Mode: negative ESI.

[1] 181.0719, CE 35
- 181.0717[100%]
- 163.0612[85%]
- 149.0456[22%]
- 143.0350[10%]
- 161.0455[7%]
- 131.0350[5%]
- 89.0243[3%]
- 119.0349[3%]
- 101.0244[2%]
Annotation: [M-H]- of C6H14O6; probably Mannitol, OCC(O)C(O)C(O)C(O)CO or a near isomer. Confidence 0.89. tR 66.0 min.
Ranked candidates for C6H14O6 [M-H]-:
Mannitol, OCC(O)C(O)C(O)C(O)CO: 0.89
something else: 0.11
Assigned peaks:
181.0717 = precursor
163.0612 = C6H11O5- (loss of H2O)
149.0456 = C5H9O5- (loss of CH4O)
131.0350 = C5H7O4- (loss of CH6O2)

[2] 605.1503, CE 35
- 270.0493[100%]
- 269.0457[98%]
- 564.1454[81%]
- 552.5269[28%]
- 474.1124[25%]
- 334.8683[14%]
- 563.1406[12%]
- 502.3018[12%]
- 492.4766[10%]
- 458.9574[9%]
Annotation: Tentative composition C28H29O15-. tR 63.0 min.

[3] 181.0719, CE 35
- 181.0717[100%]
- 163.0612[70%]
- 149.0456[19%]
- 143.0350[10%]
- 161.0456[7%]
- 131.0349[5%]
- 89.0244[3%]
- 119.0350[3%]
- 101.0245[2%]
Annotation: [M-H]- of C6H14O6; probably Mannitol, OCC(O)C(O)C(O)C(O)CO or a near isomer. Confidence 0.89. tR 66.9 min.
Ranked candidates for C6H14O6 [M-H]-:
Mannitol, OCC(O)C(O)C(O)C(O)CO: 0.89
something else: 0.11
Assigned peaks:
181.0717 = precursor
163.0612 = C6H11O5- (loss of H2O)
149.0456 = C5H9O5- (loss of CH4O)
131.0349 = C5H7O4- (loss of CH6O2)
119.0350 = C4H7O4- (loss of C2H6O2)
89.0244 = C3H5O3- (loss of C3H8O3)

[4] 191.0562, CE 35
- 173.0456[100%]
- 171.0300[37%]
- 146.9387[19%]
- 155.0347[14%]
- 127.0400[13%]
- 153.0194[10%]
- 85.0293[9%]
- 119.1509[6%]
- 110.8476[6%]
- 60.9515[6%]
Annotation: Tentative composition C7H11O6-. This spectrum alone may not be enough to confirm it. Confidence 0.77. tR 65.1 min.
Ranked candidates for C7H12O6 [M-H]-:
Quinic acid, O=C(O)C1(O)CC(O)C(O)C(O)C1: 0.49
bicyclo[3.1.1]heptane-1,2,3,4,5,6-hexol, OC1C(O)C2(O)CC(O)(C1O)C2O: 0.03
1,2,3,4-tetrahydroxycyclohexane-1-carboxylic acid, O=C(O)C1(O)CCC(O)C(O)C1O: 0.03
something else: 0.45
Assigned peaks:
173.0456 = C7H9O5- (loss of H2O)
155.0347 = C7H7O4- (loss of 2 H2O)
127.0400 = C6H7O3- (loss of CH2O2 + H2O)
85.0293 = C4H5O2-

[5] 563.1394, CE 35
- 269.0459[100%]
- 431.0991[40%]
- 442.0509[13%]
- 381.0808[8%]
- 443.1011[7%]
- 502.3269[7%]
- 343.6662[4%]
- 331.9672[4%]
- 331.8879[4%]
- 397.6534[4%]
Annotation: Ion C26H27O14-, likely [M-H]- of C26H28O14; structure open. Confidence 0.79. tR 69.2 min.
Assigned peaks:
431.0991 = C21H19O10-
269.0459 = C15H9O5-

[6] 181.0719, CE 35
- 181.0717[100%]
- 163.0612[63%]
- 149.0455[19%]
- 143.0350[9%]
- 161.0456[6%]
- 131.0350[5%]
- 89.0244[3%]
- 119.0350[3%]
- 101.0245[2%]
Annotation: [M-H]- of C6H14O6; probably Mannitol, OCC(O)C(O)C(O)C(O)CO or a near isomer. Confidence 0.89. tR 63.1 min.
Ranked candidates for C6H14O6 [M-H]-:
Mannitol, OCC(O)C(O)C(O)C(O)CO: 0.89
something else: 0.11
Assigned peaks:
181.0717 = precursor
163.0612 = C6H11O5- (loss of H2O)
149.0455 = C5H9O5- (loss of CH4O)
131.0350 = C5H7O4- (loss of CH6O2)
119.0350 = C4H7O4- (loss of C2H6O2)
89.0244 = C3H5O3- (loss of C3H8O3)

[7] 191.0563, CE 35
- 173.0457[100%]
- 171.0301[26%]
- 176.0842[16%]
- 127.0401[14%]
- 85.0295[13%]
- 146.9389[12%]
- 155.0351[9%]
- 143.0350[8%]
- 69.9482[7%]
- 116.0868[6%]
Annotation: Tentative composition C7H11O6-. This spectrum alone may not be enough to confirm it. Confidence 0.65. tR 68.2 min.
Ranked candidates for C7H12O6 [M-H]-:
Quinic acid, O=C(O)C1(O)CC(O)C(O)C(O)C1: 0.42
bicyclo[3.1.1]heptane-1,2,3,4,5,6-hexol, OC1C(O)C2(O)CC(O)(C1O)C2O: 0.03
1,2,3,4-tetrahydroxycyclohexane-1-carboxylic acid, O=C(O)C1(O)CCC(O)C(O)C1O: 0.03
something else: 0.52
Assigned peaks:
173.0457 = C7H9O5- (loss of H2O)
155.0351 = C7H7O4- (loss of 2 H2O)
143.0350 = C6H7O4- (loss of CH4O2)
127.0401 = C6H7O3- (loss of CH2O2 + H2O)
85.0295 = C4H5O2-

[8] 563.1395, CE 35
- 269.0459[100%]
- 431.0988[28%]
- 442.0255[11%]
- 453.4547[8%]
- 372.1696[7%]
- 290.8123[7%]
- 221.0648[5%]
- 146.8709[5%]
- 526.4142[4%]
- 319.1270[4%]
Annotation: Ion C26H27O14-, likely [M-H]- of C26H28O14; structure open. Confidence 0.72. tR 68.2 min.
Ranked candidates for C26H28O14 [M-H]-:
Apiin, O=c1cc(-c2ccc(O)cc2)oc2cc(OC3OC(CO)C(O)C(O)C3OC3OCC(O)(CO)C3O)cc(O)c12: 0.11
O=c1cc(OC2OC(CO)C(O)C(O)C2OC2OCC(O)(CO)C2O)cc2oc(-c3ccc(O)cc3)cc(O)c1-2: 0.06
O=c1cc(-c2ccc(O)cc2)oc2cc(OC3OC(CO)C(OC4OCC(O)(CO)C4O)C(O)C3O)cc(O)c12: 0.05
O=c1cc(-c2ccc(OC3OC(CO)C(OC4OC(CO)C(O)C4O)C(O)C3O)cc2)oc2cc(O)cc(O)c12: 0.05
lucidin 3-O-beta-primveroside, O=C1c2ccccc2C(=O)c2c1cc(OC1OC(COC3OCC(O)C(O)C3O)C(O)C(O)C1O)c(CO)c2O: 0.04
something else: 0.69
Assigned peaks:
431.0988 = C21H19O10-
269.0459 = C15H9O5-

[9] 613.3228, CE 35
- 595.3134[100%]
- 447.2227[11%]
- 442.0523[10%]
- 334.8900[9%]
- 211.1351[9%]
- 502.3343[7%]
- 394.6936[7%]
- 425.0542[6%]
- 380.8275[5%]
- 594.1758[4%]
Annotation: Tentative composition C31H49O12-. Confidence 0.65. tR 70.6 min.
Assigned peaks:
595.3134 = C31H47O11- (loss of H2O)
447.2227 = C21H35O10-

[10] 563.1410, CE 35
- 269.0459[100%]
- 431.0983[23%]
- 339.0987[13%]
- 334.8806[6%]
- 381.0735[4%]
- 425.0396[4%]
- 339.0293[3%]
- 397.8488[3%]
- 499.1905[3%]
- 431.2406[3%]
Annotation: Ion C26H27O14-, likely [M-H]- of C26H28O14; structure open. Confidence 0.89. tR 62.4 min.
Ranked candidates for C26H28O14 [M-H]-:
Apiin, O=c1cc(-c2ccc(O)cc2)oc2cc(OC3OC(CO)C(O)C(O)C3OC3OCC(O)(CO)C3O)cc(O)c12: 0.09
O=c1cc(-c2ccc(O)cc2)oc2cc(OC3OC(CO)C(OC4OCC(O)(CO)C4O)C(O)C3O)cc(O)c12: 0.05
O=c1cc(-c2ccc(OC3OC(CO)C(OC4OC(CO)C(O)C4O)C(O)C3O)cc2)oc2cc(O)cc(O)c12: 0.04
lucidin 3-O-beta-primveroside, O=C1c2ccccc2C(=O)c2c1cc(OC1OC(COC3OCC(O)C(O)C3O)C(O)C(O)C1O)c(CO)c2O: 0.04
something else: 0.78
Assigned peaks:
431.0983 = C21H19O10-
269.0459 = C15H9O5-

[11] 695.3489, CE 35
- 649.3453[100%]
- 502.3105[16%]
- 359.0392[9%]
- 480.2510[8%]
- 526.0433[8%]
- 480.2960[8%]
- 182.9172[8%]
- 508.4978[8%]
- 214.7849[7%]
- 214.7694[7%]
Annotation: Tentative composition C32H55O16-. Confidence 0.71. tR 69.3 min.
Assigned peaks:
649.3453 = C31H53O14- (loss of CH2O2)

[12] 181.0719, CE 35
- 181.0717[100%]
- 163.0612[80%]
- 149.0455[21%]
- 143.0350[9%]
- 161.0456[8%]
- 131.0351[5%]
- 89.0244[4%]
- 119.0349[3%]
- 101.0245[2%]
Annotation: [M-H]- of C6H14O6; probably Mannitol, OCC(O)C(O)C(O)C(O)CO or a near isomer. Likely class: Organooxygen compounds. Confidence 0.89. tR 68.1 min.
Ranked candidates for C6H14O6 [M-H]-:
Mannitol, OCC(O)C(O)C(O)C(O)CO: 0.89
something else: 0.11
Assigned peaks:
181.0717 = precursor
163.0612 = C6H11O5- (loss of H2O)
149.0455 = C5H9O5- (loss of CH4O)
131.0351 = C5H7O4- (loss of CH6O2)
89.0244 = C3H5O3- (loss of C3H8O3)

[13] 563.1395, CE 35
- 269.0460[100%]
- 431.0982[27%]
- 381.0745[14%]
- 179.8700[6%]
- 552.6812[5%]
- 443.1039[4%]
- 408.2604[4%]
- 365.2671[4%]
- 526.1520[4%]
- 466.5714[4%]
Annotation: Ion C26H27O14-, likely [M-H]- of C26H28O14; structure open. Confidence 0.89. tR 70.2 min.
Ranked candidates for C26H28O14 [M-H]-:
Apiin, O=c1cc(-c2ccc(O)cc2)oc2cc(OC3OC(CO)C(O)C(O)C3OC3OCC(O)(CO)C3O)cc(O)c12: 0.06
O=c1cc(OC2OC(CO)C(O)C(O)C2OC2OCC(O)(CO)C2O)cc2oc(-c3ccc(O)cc3)cc(O)c1-2: 0.05
O=c1cc(-c2ccc(O)cc2)oc2cc(OC3OC(CO)C(OC4OCC(O)(CO)C4O)C(O)C3O)cc(O)c12: 0.04
lucidin 3-O-beta-primveroside, O=C1c2ccccc2C(=O)c2c1cc(OC1OC(COC3OCC(O)C(O)C3O)C(O)C(O)C1O)c(CO)c2O: 0.04
something else: 0.81
Assigned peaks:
431.0982 = C21H19O10-
269.0460 = C15H9O5-

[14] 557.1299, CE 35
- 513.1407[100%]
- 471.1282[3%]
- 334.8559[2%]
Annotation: Mass differences fit CO2 to 513.1407. Candidate ion formulas, none certain: C27H25O13-, score 0.88. The first would be C27H26O13 as [M-H]-. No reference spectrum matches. tR 63.3 min.

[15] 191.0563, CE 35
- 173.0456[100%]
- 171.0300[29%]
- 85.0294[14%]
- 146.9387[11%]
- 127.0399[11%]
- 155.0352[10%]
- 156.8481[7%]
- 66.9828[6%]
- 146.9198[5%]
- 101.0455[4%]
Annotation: Tentative composition C7H11O6-. This spectrum alone may not be enough to confirm it. Confidence 0.77. tR 63.6 min.
Ranked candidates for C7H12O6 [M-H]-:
Quinic acid, O=C(O)C1(O)CC(O)C(O)C(O)C1: 0.49
bicyclo[3.1.1]heptane-1,2,3,4,5,6-hexol, OC1C(O)C2(O)CC(O)(C1O)C2O: 0.03
1,2,3,4-tetrahydroxycyclohexane-1-carboxylic acid, O=C(O)C1(O)CCC(O)C(O)C1O: 0.03
something else: 0.45
Assigned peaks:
173.0456 = C7H9O5- (loss of H2O)
155.0352 = C7H7O4- (loss of 2 H2O)
127.0399 = C6H7O3- (loss of CH2O2 + H2O)
85.0294 = C4H5O2-

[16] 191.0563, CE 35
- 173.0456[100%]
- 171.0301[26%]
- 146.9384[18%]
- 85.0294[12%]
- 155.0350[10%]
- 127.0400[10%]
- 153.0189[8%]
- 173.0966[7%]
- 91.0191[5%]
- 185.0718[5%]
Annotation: Tentatively Quinic acid, O=C(O)C1(O)CC(O)C(O)C(O)C1 or a related isomer (C7H12O6, [M-H]-). Confidence 0.59. tR 62.6 min.
Ranked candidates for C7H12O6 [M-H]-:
Quinic acid, O=C(O)C1(O)CC(O)C(O)C(O)C1: 0.33
bicyclo[3.1.1]heptane-1,2,3,4,5,6-hexol, OC1C(O)C2(O)CC(O)(C1O)C2O: 0.05
1,2,3,4-tetrahydroxycyclohexane-1-carboxylic acid, O=C(O)C1(O)CCC(O)C(O)C1O: 0.04
3,3,4,5-tetrahydroxycyclohexane-1-carboxylic acid, O=C(O)C1CC(O)C(O)C(O)(O)C1: 0.03
something else: 0.55
Assigned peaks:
173.0456 = C7H9O5- (loss of H2O)
155.0350 = C7H7O4- (loss of 2 H2O)
127.0400 = C6H7O3- (loss of CH2O2 + H2O)
85.0294 = C4H5O2-

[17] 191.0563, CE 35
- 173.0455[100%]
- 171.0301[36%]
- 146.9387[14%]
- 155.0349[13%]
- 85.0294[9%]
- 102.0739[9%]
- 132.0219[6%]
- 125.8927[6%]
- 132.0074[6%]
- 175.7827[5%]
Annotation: [M-H]- of C7H12O6; best candidate, uncertain: Quinic acid, O=C(O)C1(O)CC(O)C(O)C(O)C1. Confidence 0.53. tR 69.8 min.
Ranked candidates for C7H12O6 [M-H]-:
Quinic acid, O=C(O)C1(O)CC(O)C(O)C(O)C1: 0.53
2-epi-5-epi-valiolone, O=C1CC(O)(CO)C(O)C(O)C1O: 0.05
something else: 0.42
Assigned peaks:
173.0455 = C7H9O5- (loss of H2O)
155.0349 = C7H7O4- (loss of 2 H2O)
85.0294 = C4H5O2-

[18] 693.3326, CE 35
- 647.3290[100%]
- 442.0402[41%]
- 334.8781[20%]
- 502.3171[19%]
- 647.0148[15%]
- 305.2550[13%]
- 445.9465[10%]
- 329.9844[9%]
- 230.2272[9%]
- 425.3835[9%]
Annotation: Tentative composition C32H53O16-. Confidence 0.55. tR 66.8 min.
Assigned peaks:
647.3290 = C31H51O14- (loss of CH2O2)
502.3171 = C26H46O9-•

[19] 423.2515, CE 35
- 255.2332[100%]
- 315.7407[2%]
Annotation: Tentative composition C20H40O7P-. Confidence 0.79. tR 70.1 min.
Ranked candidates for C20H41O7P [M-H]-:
CCCCCCCCCCCCCCCC(=O)OCC(O)COP(=O)(O)OC: 0.18
(2-methoxy-3-phosphonooxypropyl) hexadecanoate, CCCCCCCCCCCCCCCC(=O)OCC(COP(=O)(O)O)OC: 0.04
something else: 0.78
Assigned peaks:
255.2332 = C16H31O2-

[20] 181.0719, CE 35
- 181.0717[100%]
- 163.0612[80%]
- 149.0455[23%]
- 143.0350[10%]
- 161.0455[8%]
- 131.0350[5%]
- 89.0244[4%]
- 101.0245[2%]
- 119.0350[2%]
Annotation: [M-H]- of C6H14O6; probably Mannitol, OCC(O)C(O)C(O)C(O)CO or a near isomer. Confidence 0.89. tR 70.0 min.
Ranked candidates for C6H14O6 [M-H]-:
Mannitol, OCC(O)C(O)C(O)C(O)CO: 0.89
something else: 0.11
Assigned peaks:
181.0717 = precursor
163.0612 = C6H11O5- (loss of H2O)
149.0455 = C5H9O5- (loss of CH4O)
131.0350 = C5H7O4- (loss of CH6O2)
89.0244 = C3H5O3- (loss of C3H8O3)

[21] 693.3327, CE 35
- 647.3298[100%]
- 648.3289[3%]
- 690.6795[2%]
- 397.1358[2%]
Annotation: Tentative composition C32H53O16-. Confidence 0.53. tR 65.6 min.
Assigned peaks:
647.3298 = C31H51O14- (loss of CH2O2)

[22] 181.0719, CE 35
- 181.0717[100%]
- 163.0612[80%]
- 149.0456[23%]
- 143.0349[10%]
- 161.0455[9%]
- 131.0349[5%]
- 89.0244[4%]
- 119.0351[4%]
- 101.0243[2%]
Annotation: [M-H]- of C6H14O6; probably Mannitol, OCC(O)C(O)C(O)C(O)CO or a near isomer. Confidence 0.89. tR 69.0 min.
Ranked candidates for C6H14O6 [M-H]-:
Mannitol, OCC(O)C(O)C(O)C(O)CO: 0.89
something else: 0.11
Assigned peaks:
181.0717 = precursor
163.0612 = C6H11O5- (loss of H2O)
149.0456 = C5H9O5- (loss of CH4O)
131.0349 = C5H7O4- (loss of CH6O2)
119.0351 = C4H7O4- (loss of C2H6O2)
89.0244 = C3H5O3- (loss of C3H8O3)

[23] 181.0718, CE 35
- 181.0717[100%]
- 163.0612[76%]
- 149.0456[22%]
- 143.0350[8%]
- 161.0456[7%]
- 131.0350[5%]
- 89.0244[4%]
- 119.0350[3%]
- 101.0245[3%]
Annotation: [M-H]- of C6H14O6; probably Mannitol, OCC(O)C(O)C(O)C(O)CO or a near isomer. Confidence 0.89. tR 62.3 min.
Ranked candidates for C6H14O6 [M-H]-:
Mannitol, OCC(O)C(O)C(O)C(O)CO: 0.89
something else: 0.11
Assigned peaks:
181.0717 = precursor
163.0612 = C6H11O5- (loss of H2O)
149.0456 = C5H9O5- (loss of CH4O)
131.0350 = C5H7O4- (loss of CH6O2)
89.0244 = C3H5O3- (loss of C3H8O3)

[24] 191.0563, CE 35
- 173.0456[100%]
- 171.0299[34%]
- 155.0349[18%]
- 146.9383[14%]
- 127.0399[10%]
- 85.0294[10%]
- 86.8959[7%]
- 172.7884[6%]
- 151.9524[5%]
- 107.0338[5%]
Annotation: Mass differences fit H2O to 173.0456, 2 H2O to 155.0349. Candidate ion formulas, none certain: C7H11O6-, score 0.92. The first would be C7H12O6 as [M-H]-. Under C7H11O6-: main product ions: 173.0456 C7H9O5-, 155.0349 C7H7O4-, 127.0399 C6H7O3-, 85.0294 C4H5O2-. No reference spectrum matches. tR 67.0 min.

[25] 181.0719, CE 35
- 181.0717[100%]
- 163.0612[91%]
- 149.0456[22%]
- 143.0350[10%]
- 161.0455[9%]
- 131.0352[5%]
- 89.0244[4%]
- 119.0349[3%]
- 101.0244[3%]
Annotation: [M-H]- of C6H14O6; probably Mannitol, OCC(O)C(O)C(O)C(O)CO or a near isomer. Confidence 0.89. tR 64.9 min.
Ranked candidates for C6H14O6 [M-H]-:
Mannitol, OCC(O)C(O)C(O)C(O)CO: 0.89
something else: 0.11
Assigned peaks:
181.0717 = precursor
163.0612 = C6H11O5- (loss of H2O)
149.0456 = C5H9O5- (loss of CH4O)
131.0352 = C5H7O4- (loss of CH6O2)
89.0244 = C3H5O3- (loss of C3H8O3)

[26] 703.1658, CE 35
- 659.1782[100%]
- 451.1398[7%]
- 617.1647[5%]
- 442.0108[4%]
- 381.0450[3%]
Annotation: Mass differences fit CO2 to 659.1782. Candidate ion formulas, none certain: C28H35N2O17S-, score 0.27. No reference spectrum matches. tR 64.5 min.

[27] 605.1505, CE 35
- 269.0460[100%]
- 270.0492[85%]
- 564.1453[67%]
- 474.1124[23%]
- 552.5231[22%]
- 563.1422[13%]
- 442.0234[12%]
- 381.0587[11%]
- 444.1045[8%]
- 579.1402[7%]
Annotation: The ion is C28H29O15-. tR 63.9 min.

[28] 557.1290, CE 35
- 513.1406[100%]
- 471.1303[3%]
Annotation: Ion C27H25O13-, likely [M-H]- of C27H26O13; structure open. Confidence 0.74. tR 62.2 min.
Assigned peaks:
513.1406 = C26H25O11- (loss of CO2)

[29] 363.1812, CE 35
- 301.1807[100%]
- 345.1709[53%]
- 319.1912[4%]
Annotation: Ion C20H27O6-, likely [M-H]- of C20H28O6; structure open. Confidence 0.86. tR 65.3 min.
Ranked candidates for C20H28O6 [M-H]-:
gibberellin A44 diacid, C=C1CC23CC1(O)CCC2C1(CO)CCCC(C)(C(=O)O)C1C3C(=O)O: 0.07
C=C1CC23CC1(O)CCC2C1(C)CC(O)CC(C)(C(=O)O)C1C3C(=O)O: 0.04
something else: 0.89
Assigned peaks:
345.1709 = C20H25O5- (loss of H2O)
319.1912 = C19H27O4- (loss of CO2)
301.1807 = C19H25O3- (loss of CH2O3)

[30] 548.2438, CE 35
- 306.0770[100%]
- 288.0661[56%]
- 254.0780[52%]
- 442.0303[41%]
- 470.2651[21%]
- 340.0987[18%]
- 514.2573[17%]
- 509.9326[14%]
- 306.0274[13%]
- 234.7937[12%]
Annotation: Mass differences fit H2S to 514.2573. Candidate ion formulas, none certain: C27H38N3O7S-, score 0.30. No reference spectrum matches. tR 70.5 min.

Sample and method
Listed for the study as a whole: Petroselinum crispum, blank sample
Instrument: LTQ-FT (Thermo Fisher Scientific)
Sample: treatment: greenhouse grown; organism: Petroselinum crispum; cultivar: Paramount; tissue: shoot
Study: LC-MS analysis of parsley
